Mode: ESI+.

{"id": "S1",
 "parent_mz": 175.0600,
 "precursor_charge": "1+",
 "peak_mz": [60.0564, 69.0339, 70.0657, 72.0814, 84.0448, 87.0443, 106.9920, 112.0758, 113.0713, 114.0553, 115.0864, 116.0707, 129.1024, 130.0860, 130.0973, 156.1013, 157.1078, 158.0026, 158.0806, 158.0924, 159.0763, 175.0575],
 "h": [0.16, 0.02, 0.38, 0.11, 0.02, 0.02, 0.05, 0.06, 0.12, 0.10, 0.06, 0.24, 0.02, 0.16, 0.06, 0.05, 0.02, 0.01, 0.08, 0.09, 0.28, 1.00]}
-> By mass alone: 114.0553 C5H8NO2+, 112.0758 C6H10NO+, 84.0448 C4H6NO+, 70.0657 C4H8N+, 69.0339 C4H5O+. Possible markers: 70.0657 (proline immonium). Eluted at 94 s.

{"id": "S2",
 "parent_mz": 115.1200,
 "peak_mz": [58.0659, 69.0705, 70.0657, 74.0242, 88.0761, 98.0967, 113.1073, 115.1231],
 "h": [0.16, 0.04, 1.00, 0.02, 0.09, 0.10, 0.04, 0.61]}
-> C6H15N2+; most likely C6H14N2 as [M+H]+. No structure assigned. Estimated probability 0.79. Eluted at 95 s.

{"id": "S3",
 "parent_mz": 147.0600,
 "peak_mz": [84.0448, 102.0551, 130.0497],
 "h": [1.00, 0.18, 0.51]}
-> By mass alone: 84.0448 C4H6NO+. Possible markers: 84.0448 (glutamate or glutamine fragment). Eluted at 95 s.

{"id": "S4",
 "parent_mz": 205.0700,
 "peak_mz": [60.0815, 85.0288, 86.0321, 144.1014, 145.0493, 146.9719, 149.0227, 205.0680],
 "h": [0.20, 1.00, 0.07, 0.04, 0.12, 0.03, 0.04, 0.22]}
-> Best ion formula, uncertain: C8H13O6+. Estimated probability 0.56. Eluted at 96 s.

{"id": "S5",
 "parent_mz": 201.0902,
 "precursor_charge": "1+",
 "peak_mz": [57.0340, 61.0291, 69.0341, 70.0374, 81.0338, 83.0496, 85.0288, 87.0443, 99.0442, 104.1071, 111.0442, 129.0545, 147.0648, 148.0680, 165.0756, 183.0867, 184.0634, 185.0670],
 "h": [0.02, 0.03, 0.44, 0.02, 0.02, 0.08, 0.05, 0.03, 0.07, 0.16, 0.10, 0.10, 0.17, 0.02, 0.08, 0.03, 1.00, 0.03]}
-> Losses from the precursor: NH3 to 184.0634. By mass alone: 111.0442 C6H7O2+, 104.1071 C5H14NO+, 99.0442 C5H7O2+, 85.0288 C4H5O2+, 83.0496 C5H7O+, 69.0341 C4H5O+. Possible markers: 104.1071 (choline). Eluted at 97 s.

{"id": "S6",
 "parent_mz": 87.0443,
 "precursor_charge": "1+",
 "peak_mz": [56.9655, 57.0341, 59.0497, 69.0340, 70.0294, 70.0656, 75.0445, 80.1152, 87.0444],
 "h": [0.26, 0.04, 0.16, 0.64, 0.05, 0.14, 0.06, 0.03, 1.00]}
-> Losses from the precursor: H2O to 69.0340, CO to 59.0497. By mass alone: 69.0340 C4H5O+, 59.0497 C3H7O+, 57.0341 C3H5O+. Eluted at 97 s.

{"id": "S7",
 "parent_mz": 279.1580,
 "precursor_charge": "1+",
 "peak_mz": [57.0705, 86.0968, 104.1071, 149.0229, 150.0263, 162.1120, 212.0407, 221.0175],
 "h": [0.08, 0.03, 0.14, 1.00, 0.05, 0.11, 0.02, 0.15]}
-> C16H23O4+; most likely C16H22O4 as [M+H]+. No structure assigned. Likely class: Benzene and substituted derivatives. This scan alone may not settle the call. Estimated probability 0.74. Eluted at 98 s.
Structure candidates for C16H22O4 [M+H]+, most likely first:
- Dibutyl phthalate, CCCCOC(=O)c1ccccc1C(=O)OCCCC (0.30)
- Diisobutyl phthalate, CC(C)COC(=O)c1ccccc1C(=O)OCC(C)C (0.06)
- MEHP, CCCCC(CC)COC(=O)c1ccccc1C(=O)O (0.04)
- Octyl hydrogen phthalate, CCCCCCCCOC(=O)c1ccccc1C(=O)O (0.03)
- other (0.57)

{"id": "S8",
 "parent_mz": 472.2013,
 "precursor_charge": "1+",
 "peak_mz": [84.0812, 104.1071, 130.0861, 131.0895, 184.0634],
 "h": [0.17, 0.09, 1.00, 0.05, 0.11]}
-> Best ion formula, uncertain: C18H34NO13+. Estimated probability 0.87. Eluted at 98 s.

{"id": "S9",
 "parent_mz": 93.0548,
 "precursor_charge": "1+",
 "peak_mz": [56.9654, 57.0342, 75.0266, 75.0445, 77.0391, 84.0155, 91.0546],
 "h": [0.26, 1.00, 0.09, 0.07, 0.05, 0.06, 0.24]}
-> [M+H]+ of C3H8O3; best candidate, uncertain: Glycerol, OCC(O)CO. Likely class: Organooxygen compounds. This scan alone may not settle the call. Estimated probability 0.62. Eluted at 98 s.
Structure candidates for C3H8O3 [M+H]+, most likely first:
- Glycerol, OCC(O)CO (0.62)
- propane-1,1,2-triol, CC(O)C(O)O (0.07)
- propane-1,2,2-triol, CC(O)(O)CO (0.03)
- other (0.28)

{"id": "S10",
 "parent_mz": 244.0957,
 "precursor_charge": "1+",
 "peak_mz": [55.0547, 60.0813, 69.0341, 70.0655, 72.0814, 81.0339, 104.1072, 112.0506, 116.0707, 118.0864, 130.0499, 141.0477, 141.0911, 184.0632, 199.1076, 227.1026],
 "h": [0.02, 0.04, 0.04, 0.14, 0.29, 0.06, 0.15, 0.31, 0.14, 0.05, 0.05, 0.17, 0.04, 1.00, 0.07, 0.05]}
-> Best ion formula, uncertain: C14H14NO3+. The call may need more than this one scan. Much of the strong signal is not assigned to this ion. Eluted at 98 s.

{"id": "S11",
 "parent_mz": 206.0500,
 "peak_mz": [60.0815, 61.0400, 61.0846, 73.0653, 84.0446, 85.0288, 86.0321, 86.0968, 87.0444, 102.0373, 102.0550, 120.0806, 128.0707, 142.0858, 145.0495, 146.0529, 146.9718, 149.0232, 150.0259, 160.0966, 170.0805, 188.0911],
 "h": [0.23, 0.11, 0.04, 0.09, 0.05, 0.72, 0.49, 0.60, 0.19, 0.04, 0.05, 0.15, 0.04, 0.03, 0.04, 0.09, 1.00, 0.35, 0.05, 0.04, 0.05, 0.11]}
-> By mass alone: 102.0550 C4H8NO2+, 87.0444 C4H7O2+, 86.0968 C5H12N+, 85.0288 C4H5O2+, 84.0446 C4H6NO+, 73.0653 C4H9O+, 60.0815 C3H10N+. Possible markers: 86.0968 (leucine or isoleucine immonium), 85.0288 (the acylcarnitine marker). Eluted at 98 s.

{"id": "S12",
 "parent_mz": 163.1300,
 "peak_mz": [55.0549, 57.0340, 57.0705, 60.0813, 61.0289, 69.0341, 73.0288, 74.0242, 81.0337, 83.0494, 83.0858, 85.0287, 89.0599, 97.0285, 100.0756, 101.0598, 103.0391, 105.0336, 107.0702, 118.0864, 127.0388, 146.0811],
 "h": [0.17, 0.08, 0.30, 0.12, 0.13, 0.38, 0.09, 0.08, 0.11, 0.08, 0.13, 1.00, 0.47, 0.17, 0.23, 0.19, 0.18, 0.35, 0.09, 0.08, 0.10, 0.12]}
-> By mass alone: 118.0864 C5H12NO2+, 89.0599 C4H9O2+. Possible markers: 89.0599 (polyethylene glycol unit). Eluted at 98 s.

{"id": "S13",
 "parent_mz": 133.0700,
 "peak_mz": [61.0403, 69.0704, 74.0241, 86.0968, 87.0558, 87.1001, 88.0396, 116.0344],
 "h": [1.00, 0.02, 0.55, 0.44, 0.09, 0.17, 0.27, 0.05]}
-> Not annotated. Eluted at 99 s.

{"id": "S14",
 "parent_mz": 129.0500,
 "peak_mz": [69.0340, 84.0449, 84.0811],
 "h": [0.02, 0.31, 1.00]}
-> No confident match or formula. Eluted at 100 s.

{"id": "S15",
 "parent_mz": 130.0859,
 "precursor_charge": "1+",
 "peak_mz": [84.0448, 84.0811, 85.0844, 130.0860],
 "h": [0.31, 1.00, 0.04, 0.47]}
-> [M+H]+ of C6H11NO2; best candidate, uncertain: Pipecolic acid, O=C(O)C1CCCCN1. Likely class: Carboxylic acids and derivatives. Estimated probability 0.70. Eluted at 100 s.
Structure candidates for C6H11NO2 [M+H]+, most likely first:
- Pipecolic acid, O=C(O)C1CCCCN1 (0.70)
- other (0.30)

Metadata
Listed for the study as a whole: Bacteria, Fungi
Instrument: Q Exactive Plus
Study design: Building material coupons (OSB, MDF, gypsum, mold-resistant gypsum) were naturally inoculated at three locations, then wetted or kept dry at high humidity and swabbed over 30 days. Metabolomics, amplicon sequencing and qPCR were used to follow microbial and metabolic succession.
Material: building material coupon swab
Setting: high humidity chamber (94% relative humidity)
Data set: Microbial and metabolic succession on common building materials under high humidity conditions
Tags: metabolomics, built environment
